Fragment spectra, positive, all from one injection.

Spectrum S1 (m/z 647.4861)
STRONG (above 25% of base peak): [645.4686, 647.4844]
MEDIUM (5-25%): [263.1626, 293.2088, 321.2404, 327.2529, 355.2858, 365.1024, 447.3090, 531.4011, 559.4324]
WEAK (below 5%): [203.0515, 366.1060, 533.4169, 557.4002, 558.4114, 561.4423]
Best ion formula, uncertain: C37H68NaO7+. Eluted at 666 s.

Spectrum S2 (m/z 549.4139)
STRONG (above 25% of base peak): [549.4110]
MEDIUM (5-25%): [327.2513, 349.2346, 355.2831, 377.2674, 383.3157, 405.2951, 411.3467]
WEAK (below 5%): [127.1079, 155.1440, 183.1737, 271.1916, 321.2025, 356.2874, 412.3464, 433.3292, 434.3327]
Best ion formula, uncertain: C31H58NaO6+. Eluted at 671 s.
Fragment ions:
  549.4110 C31H58NaO6+ precursor
  433.3292 C25H46NaO4+ (C6H12O2 lost)
  411.3467 C25H47O4+ (C6H11NaO2 lost)
  405.2951 C23H42NaO4+ (C8H16O2 lost)
  383.3157 C23H43O4+ (C8H15NaO2 lost)
  355.2831 C21H39O4+ (C10H19NaO2 lost)
  349.2346 C19H34NaO4+
  327.2513 C19H35O4+
  321.2025 C17H30NaO4+
  183.1737 C12H23O+

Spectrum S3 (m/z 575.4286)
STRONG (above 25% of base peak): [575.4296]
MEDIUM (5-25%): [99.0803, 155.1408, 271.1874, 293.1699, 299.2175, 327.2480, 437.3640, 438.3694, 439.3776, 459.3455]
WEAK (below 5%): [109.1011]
Small ions: 109.1011 C8H13+, 99.0803 C6H11O+. Eluted at 675 s.

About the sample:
Source given for the study: food metagenome
MS platform: maXis
Method: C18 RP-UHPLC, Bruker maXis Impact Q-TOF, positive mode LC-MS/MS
Material: food and beverage
Extract: ethanol
Project: Global Foodomics dataset 3500
